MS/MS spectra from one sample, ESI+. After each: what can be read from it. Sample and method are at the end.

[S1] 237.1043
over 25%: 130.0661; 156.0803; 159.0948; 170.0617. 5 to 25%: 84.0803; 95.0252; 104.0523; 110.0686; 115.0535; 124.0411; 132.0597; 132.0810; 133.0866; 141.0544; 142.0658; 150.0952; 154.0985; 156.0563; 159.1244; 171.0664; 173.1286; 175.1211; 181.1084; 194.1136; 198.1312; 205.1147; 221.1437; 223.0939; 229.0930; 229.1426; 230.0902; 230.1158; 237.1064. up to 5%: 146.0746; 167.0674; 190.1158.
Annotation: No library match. No formula scored well. Fragments with one fitting formula: 142.0658 C10H8N+, 132.0810 C9H10N+, 130.0661 C9H8N+, 84.0803 C5H10N+. Eluted at 2.4 min.

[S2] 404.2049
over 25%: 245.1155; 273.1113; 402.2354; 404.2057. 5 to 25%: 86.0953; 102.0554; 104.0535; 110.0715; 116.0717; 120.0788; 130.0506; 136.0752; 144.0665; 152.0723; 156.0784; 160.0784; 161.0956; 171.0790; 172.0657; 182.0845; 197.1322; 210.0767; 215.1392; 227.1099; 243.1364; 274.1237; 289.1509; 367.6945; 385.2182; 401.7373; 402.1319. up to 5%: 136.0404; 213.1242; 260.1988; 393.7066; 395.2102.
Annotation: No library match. No formula scored well. Fragments with one fitting formula: 152.0723 C8H10NO2+, 144.0665 C6H10NO3+, 130.0506 C5H8NO3+, 116.0717 C5H10NO2+, 110.0715 C5H8N3+, 102.0554 C4H8NO2+. Eluted at 2.4 min.

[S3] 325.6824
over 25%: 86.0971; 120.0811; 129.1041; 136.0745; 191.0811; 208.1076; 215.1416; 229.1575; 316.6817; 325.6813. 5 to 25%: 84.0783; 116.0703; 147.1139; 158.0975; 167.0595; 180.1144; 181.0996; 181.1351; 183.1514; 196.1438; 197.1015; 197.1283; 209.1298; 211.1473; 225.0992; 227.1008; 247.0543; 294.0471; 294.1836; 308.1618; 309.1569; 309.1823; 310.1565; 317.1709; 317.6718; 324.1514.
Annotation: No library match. No formula scored well. Fragments with one fitting formula: 120.0811 C8H10N+, 116.0703 C5H10NO2+, 86.0971 C5H12N+. Eluted at 2.4 min.

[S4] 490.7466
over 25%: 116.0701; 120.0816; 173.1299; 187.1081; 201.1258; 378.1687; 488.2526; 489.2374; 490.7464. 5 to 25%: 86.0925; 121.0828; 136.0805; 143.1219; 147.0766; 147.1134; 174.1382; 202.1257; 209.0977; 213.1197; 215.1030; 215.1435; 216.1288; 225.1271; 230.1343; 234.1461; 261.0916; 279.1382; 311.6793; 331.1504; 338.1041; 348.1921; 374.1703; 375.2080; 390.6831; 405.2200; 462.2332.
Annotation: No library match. No formula scored well. Fragments with one fitting formula: 147.1134 C6H15N2O2+, 147.0766 C5H11N2O3+, 120.0816 C8H10N+. Eluted at 2.4 min.

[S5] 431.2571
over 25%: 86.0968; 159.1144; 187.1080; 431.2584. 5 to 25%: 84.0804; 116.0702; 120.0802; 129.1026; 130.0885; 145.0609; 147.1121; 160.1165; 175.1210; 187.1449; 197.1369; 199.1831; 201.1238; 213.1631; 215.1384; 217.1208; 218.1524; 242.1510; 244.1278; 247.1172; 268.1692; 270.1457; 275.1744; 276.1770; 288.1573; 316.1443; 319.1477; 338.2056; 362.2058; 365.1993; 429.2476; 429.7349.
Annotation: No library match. No formula scored well. Fragments with one fitting formula: 145.0609 C5H9N2O3+, 86.0968 C5H12N+, 84.0804 C5H10N+. Eluted at 2.5 min.

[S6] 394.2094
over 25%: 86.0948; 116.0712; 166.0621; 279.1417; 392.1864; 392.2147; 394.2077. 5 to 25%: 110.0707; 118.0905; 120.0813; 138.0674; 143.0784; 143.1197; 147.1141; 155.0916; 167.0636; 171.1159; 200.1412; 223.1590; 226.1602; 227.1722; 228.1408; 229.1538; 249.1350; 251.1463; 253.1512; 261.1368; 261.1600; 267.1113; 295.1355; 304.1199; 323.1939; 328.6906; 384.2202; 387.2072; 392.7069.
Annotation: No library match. No formula scored well. Fragments with one fitting formula: 143.1197 C7H15N2O+, 120.0813 C8H10N+, 116.0712 C5H10NO2+. Eluted at 2.6 min.

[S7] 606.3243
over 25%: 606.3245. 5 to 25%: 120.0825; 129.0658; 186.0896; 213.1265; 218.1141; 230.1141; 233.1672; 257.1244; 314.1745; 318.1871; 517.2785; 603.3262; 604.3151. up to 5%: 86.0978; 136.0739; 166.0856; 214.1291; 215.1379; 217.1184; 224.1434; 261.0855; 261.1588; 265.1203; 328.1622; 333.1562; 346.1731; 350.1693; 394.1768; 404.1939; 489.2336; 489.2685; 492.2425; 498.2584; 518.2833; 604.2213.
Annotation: Tentative composition C28H44N7O8+. A better scan would help confirm this. Confidence 0.68. Eluted at 2.6 min.
Peak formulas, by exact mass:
86.0978 C5H12N+
129.0658 C5H9N2O2+
166.0856 C7H10N4O+•
213.1265 C13H15N3+•
218.1141 C8H16N3O4+
224.1434 C16H18N+
230.1141 C9H16N3O4+
233.1672 C14H21N2O+
318.1871 C22H24NO+
328.1622 C13H22N5O5+
346.1731 C13H24N5O6+
350.1693 C12H24N5O7+
394.1768 C19H26N2O7+•
404.1939 C19H26N5O5+
489.2336 C22H31N7O6+•
489.2685 C20H37N6O8+
492.2425 C27H32N4O5+•
498.2584 C22H36N5O8+
517.2785 C25H37N6O6+
606.3245 C28H44N7O8+ precursor

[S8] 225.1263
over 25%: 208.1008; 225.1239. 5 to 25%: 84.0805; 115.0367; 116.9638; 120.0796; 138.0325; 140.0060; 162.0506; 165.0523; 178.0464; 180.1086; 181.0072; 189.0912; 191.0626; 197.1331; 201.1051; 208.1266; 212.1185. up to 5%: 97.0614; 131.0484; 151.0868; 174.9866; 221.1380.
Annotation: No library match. No formula scored well. Mass differences fit NH3 to 208.1008. Eluted at 2.6 min.

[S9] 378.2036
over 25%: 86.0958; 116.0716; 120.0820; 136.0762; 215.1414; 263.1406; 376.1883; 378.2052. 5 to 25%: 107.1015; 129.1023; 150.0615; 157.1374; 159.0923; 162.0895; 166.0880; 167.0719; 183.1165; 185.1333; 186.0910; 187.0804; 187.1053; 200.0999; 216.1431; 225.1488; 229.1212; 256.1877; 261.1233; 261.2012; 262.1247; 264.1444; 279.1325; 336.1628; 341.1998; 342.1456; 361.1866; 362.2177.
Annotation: C19H28N3O5+; most likely C19H27N3O5 as [M+H]+. No structure assigned. A better scan would help confirm this. Confidence 0.85. Eluted at 2.6 min.
Candidates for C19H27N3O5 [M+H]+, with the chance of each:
0.16 Tyr-Pro-Val, CC(C)C(NC(=O)C1CCCN1C(=O)C(N)Cc1ccc(O)cc1)C(=O)O
0.10 Tyr-Val-Pro, CC(C)C(NC(=O)C(N)Cc1ccc(O)cc1)C(=O)N1CCCC1C(=O)O
0.03 Val-Tyr-Pro, CC(C)C(N)C(=O)NC(Cc1ccc(O)cc1)C(=O)N1CCCC1C(=O)O
0.71 other
Peak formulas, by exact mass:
116.0716 C5H10NO2+
120.0820 C8H10N+
129.1023 C6H13N2O+
136.0762 C8H10NO+
159.0923 C10H11N2+
166.0880 C9H12NO2+
167.0719 C9H11O3+
185.1333 C14H17+
215.1414 C10H19N2O3+
225.1488 C13H21O3+
229.1212 C13H15N3O+•
261.1233 C14H17N2O3+
262.1247 C18H16NO+
263.1406 C14H19N2O3+
378.2052 C19H28N3O5+ precursor

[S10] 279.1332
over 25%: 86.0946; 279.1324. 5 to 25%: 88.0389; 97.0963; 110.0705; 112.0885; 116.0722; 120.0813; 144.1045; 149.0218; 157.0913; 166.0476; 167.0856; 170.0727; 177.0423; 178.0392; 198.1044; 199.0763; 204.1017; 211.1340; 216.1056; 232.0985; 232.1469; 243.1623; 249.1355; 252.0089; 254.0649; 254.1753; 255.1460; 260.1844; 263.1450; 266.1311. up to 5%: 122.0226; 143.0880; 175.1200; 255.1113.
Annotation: Ion formula C12H20N2NaO4+; adduct and structure open. Another ion of the same compound would help confirm this. Eluted at 2.7 min.

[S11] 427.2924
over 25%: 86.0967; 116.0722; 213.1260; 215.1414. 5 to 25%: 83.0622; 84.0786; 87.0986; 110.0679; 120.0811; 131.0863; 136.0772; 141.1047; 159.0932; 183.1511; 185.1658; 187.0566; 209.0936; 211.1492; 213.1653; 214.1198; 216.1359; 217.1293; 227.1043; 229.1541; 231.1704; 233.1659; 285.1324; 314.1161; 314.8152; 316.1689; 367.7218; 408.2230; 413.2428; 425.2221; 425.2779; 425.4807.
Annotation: C21H39N4O5+; most likely C21H38N4O5 as [M+H]+. No structure assigned. A better scan would help confirm this. Confidence 0.86. Eluted at 2.8 min.
Peak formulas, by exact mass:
86.0967 C5H12N+
116.0722 C5H10NO2+
120.0811 C8H10N+
131.0863 C10H11+
136.0772 C8H10NO+
159.0932 C10H11N2+
183.1511 C10H19N2O+
185.1658 C10H21N2O+
209.0936 C10H13N2O3+
211.1492 C16H19+
213.1260 C13H15N3+•
213.1653 C16H21+
214.1198 C9H16N3O3+
215.1414 C10H19N2O3+
216.1359 C9H18N3O3+
227.1043 C10H15N2O4+
231.1704 C11H23N2O3+
233.1659 C14H21N2O+

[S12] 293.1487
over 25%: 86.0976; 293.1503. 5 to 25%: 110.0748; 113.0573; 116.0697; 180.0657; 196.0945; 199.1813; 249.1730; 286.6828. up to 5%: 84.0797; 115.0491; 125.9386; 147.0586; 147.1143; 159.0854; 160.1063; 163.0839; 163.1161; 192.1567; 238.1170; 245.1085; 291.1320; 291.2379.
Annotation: Tentative composition C13H22N2NaO4+. Another ion of the same compound would help confirm this. Eluted at 2.8 min.

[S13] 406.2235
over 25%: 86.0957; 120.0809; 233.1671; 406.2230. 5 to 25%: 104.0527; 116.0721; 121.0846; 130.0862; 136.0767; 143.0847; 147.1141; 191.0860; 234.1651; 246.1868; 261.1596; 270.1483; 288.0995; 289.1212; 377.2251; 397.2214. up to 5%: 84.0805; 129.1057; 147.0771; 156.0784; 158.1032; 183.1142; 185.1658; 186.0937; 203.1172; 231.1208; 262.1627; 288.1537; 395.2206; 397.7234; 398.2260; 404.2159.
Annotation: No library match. No formula scored well. Fragments with one fitting formula: 136.0767 C8H10NO+, 120.0809 C8H10N+, 116.0721 C5H10NO2+. Eluted at 2.8 min.

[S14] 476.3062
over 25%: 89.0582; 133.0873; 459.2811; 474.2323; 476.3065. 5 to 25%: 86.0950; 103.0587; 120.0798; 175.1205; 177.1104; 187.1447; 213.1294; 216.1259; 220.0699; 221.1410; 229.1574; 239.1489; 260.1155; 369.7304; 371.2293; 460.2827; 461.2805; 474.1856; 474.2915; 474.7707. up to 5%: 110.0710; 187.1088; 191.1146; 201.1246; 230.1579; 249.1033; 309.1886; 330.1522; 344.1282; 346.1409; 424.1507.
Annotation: [M+NH4]+ of C20H42O11, probably decaethylene glycol, OCCOCCOCCOCCOCCOCCOCCOCCOCCOCCO. Eluted at 2.8 min.

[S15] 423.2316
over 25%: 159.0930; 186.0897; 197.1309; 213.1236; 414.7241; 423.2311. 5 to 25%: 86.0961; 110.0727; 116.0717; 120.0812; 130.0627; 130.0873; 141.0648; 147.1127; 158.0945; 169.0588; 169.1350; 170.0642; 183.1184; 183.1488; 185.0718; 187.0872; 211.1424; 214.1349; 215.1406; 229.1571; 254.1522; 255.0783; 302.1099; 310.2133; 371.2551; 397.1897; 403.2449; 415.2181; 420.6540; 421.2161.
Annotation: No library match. No formula scored well. Fragments with one fitting formula: 169.1350 C9H17N2O+, 147.1127 C6H15N2O2+, 130.0873 C6H12NO2+, 120.0812 C8H10N+, 116.0717 C5H10NO2+, 86.0961 C5H12N+. Eluted at 2.8 min.

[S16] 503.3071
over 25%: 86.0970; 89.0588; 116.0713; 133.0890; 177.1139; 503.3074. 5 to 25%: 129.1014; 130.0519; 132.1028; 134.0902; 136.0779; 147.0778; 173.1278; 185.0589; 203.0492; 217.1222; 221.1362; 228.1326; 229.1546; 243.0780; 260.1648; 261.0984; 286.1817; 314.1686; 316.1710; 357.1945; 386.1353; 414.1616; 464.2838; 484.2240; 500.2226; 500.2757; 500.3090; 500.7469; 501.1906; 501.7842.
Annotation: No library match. No formula scored well. Fragments with one fitting formula: 116.0713 C5H10NO2+, 86.0970 C5H12N+. Eluted at 2.9 min.

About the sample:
Organism or sample type: Mus musculus
Acquired on: maXis
Study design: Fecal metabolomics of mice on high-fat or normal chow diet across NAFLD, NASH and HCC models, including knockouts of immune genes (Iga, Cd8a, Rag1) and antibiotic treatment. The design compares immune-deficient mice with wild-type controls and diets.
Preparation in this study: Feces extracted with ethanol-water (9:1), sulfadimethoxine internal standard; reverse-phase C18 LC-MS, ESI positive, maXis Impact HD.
This injection: genotype: Rag1 knockout; treatment: high-fat diet; antibiotics: none; extract: ethanol-water (9:1); material: feces; time: 11 months; health: NASH, obese, no b or t cells; strain: C57Bl/6; method: reverse phase C18, ESI positive, maXis Impact HD
Title: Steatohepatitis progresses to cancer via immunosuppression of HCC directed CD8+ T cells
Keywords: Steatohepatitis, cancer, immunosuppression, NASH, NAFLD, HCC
